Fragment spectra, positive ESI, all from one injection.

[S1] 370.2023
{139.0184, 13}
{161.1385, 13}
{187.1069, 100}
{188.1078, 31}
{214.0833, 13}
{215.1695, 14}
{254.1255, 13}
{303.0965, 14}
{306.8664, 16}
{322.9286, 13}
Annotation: No annotation. Observed at 1.2 min.

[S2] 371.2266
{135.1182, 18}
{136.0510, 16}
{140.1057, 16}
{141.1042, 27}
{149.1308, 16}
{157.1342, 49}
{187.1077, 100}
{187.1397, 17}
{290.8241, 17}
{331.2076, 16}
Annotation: By mass alone: 157.1342 C8H17N2O+. Observed at 1.5 min.

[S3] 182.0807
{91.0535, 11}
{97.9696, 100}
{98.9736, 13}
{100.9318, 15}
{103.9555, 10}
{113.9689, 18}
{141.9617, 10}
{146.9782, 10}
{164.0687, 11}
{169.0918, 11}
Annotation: Best ion formula, uncertain: C9H12NO3+. Much of the strong signal is not assigned to this ion. Observed at 1.7 min.

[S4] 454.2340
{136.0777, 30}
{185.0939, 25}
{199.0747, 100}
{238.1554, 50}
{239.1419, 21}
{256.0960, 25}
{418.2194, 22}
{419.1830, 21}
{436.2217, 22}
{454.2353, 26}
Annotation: Unknown. Observed at 2.9 min.

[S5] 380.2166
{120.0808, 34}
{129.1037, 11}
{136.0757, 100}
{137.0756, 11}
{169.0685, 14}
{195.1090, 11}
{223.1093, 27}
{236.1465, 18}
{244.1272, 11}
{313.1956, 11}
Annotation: Best ion formula, uncertain: C19H30N3O5+. (p = 0.58). Observed at 3.0 min.
Peak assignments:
  120.0808 C8H10N+
  136.0757 C8H10NO+

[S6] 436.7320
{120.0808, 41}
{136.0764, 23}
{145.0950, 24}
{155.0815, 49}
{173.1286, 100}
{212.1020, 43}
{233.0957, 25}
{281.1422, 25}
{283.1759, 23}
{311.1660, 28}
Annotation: By mass alone: 136.0764 C8H10NO+, 120.0808 C8H10N+. Commonly read as 136.0764 (tyrosine immonium), 120.0808 (phenylalanine immonium), though other structures fit. Observed at 3.1 min.

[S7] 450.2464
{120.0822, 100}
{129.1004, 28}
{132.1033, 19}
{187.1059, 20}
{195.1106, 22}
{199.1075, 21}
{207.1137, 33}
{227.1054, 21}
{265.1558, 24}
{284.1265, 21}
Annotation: Not annotated. Observed at 3.2 min.

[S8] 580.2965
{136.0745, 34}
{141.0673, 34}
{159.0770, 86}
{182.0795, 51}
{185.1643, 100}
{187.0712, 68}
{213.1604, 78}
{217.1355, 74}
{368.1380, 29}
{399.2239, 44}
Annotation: Best ion formula, uncertain: C27H42N5O9+. (p = 0.57). Observed at 3.4 min.
Peak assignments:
  136.0745 C6H8N4+•
  159.0770 C6H11N2O3+
  185.1643 C10H21N2O+
  187.0712 C7H11N2O4+
  213.1604 C11H21N2O2+
  399.2239 C18H31N4O6+

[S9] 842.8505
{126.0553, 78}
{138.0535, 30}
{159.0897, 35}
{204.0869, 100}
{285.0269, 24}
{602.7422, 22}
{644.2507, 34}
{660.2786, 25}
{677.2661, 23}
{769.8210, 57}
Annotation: By mass alone: 126.0553 C6H8NO2+. Observed at 3.8 min.

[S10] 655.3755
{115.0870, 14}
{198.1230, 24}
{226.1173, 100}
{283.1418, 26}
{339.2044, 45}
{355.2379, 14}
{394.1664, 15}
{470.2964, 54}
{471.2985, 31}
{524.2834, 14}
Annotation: By mass alone: 115.0870 C5H11N2O+. Observed at 3.9 min.

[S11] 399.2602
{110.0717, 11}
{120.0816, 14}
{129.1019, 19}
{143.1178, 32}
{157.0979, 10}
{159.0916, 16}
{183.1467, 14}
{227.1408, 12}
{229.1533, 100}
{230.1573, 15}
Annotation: By mass alone: 159.0916 C10H11N2+, 120.0816 C8H10N+. Commonly read as 159.0916 (tryptophan immonium), though other structures fit. Observed at 4.0 min.

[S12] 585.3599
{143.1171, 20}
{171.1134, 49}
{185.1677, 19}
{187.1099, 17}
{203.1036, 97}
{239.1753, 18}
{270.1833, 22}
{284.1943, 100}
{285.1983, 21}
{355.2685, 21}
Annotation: Best ion formula, uncertain: C27H49N6O8+. (p = 0.57). Observed at 4.0 min.
Peak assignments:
  143.1171 C7H15N2O+
  171.1134 C8H15N2O2+
  187.1099 C11H13N3+•
  239.1753 C13H23N2O2+
  284.1943 C9H26N5O5+
  355.2685 C18H35N4O3+

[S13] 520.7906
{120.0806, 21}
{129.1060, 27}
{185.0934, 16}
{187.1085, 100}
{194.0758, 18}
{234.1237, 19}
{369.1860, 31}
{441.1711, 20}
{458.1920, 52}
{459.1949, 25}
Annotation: By mass alone: 120.0806 C8H10N+. Commonly read as 120.0806 (phenylalanine immonium), though other structures fit. Observed at 4.1 min.

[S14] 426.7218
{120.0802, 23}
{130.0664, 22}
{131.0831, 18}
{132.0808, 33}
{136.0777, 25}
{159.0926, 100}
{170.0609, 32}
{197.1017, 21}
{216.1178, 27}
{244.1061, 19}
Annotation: By mass alone: 132.0808 C9H10N+, 120.0802 C8H10N+. Commonly read as 120.0802 (phenylalanine immonium), though other structures fit. Observed at 4.1 min.

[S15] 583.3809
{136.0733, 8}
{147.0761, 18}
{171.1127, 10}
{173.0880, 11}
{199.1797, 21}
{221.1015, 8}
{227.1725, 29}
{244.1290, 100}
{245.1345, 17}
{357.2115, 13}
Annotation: By mass alone: 147.0761 C5H11N2O3+. Observed at 4.1 min.

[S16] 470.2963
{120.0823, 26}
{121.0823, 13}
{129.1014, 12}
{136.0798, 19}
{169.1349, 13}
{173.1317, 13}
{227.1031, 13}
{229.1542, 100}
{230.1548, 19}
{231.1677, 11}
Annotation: By mass alone: 173.1317 C13H17+. Observed at 4.2 min.

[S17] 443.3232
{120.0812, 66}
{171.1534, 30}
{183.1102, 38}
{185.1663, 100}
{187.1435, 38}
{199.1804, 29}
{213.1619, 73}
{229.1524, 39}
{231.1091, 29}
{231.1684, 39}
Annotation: By mass alone: 120.0812 C8H10N+. Commonly read as 120.0812 (phenylalanine immonium), though other structures fit. Observed at 4.2 min.

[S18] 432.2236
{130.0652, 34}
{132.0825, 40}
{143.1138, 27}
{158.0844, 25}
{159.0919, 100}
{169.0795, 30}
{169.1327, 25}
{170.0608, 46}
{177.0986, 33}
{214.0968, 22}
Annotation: By mass alone: 159.0919 C10H11N2+, 130.0652 C9H8N+. Commonly read as 159.0919 (tryptophan immonium), 130.0652 (indole methylene), though other structures fit. Observed at 4.3 min.

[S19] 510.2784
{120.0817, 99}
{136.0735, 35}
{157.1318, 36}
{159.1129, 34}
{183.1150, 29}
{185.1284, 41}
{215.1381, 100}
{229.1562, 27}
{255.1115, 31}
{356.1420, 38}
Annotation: By mass alone: 159.1129 C7H15N2O2+, 120.0817 C8H10N+. Commonly read as 120.0817 (phenylalanine immonium), though other structures fit. Observed at 4.4 min.

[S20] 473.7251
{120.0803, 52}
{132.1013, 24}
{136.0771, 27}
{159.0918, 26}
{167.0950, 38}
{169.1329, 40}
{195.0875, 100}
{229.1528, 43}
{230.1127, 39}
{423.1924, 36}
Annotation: By mass alone: 159.0918 C10H11N2+, 120.0803 C8H10N+. Commonly read as 159.0918 (tryptophan immonium), 120.0803 (phenylalanine immonium), though other structures fit. Observed at 4.5 min.

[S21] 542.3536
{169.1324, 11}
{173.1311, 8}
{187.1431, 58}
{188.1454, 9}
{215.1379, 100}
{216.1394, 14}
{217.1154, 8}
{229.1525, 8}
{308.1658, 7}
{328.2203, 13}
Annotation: Best ion formula, uncertain: C26H48N5O7+. (p = 0.66). Observed at 4.5 min.
Peak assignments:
  328.2203 C11H30N5O6+

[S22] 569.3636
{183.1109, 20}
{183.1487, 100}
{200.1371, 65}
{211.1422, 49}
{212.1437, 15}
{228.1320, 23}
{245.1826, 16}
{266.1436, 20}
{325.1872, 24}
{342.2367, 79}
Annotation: Best ion formula, uncertain: C27H49N6O7+. (p = 0.80). Observed at 4.8 min.
Peak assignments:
  183.1109 C7H13N5O+•
  183.1487 C10H19N2O+
  211.1422 C9H17N5O+•
  228.1320 C8H16N6O2+•
  325.1872 C15H25N4O4+
Possible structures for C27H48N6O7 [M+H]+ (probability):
  CCC(C)C(NC(=O)C(C)NC(=O)C(NC(=O)C1CCCN1)C(C)CC)C(=O)NC(C(=O)NCC(=O)O)C(C)C: 6%
  CC(C)CC(NC(=O)C(CC(C)C)NC(=O)C1CCCN1C(=O)C(CCC(N)=O)NC(=O)C(N)C(C)C)C(=O)O (in silico): 5%
  CCCC(NC(=O)C(N)CCC(N)=O)C(=O)N1CCCC1C(=O)NC(C(=O)NC(CC(C)C)C(=O)O)C(C)CC (in silico): 3%
  none of these: 86%

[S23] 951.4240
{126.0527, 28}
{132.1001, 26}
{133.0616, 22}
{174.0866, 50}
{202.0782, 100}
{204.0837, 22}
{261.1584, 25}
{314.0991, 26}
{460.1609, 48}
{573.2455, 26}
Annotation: By mass alone: 174.0866 C6H12N3O3+. Observed at 4.9 min.

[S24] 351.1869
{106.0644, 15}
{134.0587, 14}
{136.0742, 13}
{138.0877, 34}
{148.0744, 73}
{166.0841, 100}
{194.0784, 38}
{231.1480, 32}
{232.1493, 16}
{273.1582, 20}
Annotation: By mass alone: 106.0644 C7H8N+. Observed at 4.9 min.

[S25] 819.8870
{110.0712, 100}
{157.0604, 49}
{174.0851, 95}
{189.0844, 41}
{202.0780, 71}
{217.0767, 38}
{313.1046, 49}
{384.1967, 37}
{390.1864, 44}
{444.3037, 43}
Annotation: By mass alone: 157.0604 C6H9N2O3+, 110.0712 C5H8N3+. Commonly read as 110.0712 (histidine immonium), though other structures fit. Observed at 5.0 min.

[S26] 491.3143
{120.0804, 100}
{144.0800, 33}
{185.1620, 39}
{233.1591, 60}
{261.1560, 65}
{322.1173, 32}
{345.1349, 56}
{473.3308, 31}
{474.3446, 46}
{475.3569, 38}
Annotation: By mass alone: 144.0800 C10H10N+, 120.0804 C8H10N+. Commonly read as 120.0804 (phenylalanine immonium), though other structures fit. Observed at 5.0 min.

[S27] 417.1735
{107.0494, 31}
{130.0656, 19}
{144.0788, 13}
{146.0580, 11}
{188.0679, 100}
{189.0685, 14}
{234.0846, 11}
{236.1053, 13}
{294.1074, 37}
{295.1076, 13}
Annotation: By mass alone: 130.0656 C9H8N+, 107.0494 C7H7O+. Commonly read as 130.0656 (indole methylene), though other structures fit. Observed at 5.0 min.

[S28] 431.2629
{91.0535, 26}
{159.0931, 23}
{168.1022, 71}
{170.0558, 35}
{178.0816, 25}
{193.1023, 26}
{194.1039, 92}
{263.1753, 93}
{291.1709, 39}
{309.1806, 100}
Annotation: By mass alone: 170.0558 C6H8N3O3+, 91.0535 C7H7+. Commonly read as 91.0535 (benzyl or tropylium), though other structures fit. Observed at 5.2 min.

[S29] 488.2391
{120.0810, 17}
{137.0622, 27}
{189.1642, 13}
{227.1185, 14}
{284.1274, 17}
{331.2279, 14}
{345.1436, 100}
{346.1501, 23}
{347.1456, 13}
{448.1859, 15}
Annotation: By mass alone: 120.0810 C8H10N+. Commonly read as 120.0810 (phenylalanine immonium), though other structures fit. Observed at 5.3 min.

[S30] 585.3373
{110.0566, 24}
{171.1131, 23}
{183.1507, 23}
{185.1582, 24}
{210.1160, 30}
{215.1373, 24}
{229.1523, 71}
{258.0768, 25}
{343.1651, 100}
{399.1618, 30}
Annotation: No confident match or formula. Observed at 5.4 min.

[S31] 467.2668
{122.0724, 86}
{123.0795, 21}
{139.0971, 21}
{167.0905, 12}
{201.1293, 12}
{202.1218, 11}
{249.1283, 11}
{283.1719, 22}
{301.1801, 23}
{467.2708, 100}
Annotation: By mass alone: 139.0971 C6H11N4+. Observed at 5.5 min.

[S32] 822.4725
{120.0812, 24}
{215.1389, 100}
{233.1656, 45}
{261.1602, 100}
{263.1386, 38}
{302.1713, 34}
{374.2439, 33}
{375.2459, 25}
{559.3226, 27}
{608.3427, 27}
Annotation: By mass alone: 120.0812 C8H10N+. Commonly read as 120.0812 (phenylalanine immonium), though other structures fit. Observed at 5.6 min.

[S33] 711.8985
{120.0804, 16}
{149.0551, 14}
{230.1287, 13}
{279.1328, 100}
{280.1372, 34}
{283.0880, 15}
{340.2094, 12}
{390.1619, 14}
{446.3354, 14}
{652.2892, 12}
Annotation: By mass alone: 120.0804 C8H10N+. Commonly read as 120.0804 (phenylalanine immonium), though other structures fit. Observed at 6.8 min.

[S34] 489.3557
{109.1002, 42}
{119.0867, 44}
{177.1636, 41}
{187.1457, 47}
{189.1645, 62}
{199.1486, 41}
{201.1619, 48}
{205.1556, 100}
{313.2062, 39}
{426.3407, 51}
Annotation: The ion is C30H49O5+. Much of the strong signal is not assigned to this ion. Observed at 7.0 min.

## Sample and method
Organism: Homo sapiens
Mass spectrometer: maXis
Study design: MS/MS data were collected from human stool samples in a time course study.
Material: stool
Method: maXis instrument, MS/MS
Study: Human Stool Study from Human Stool
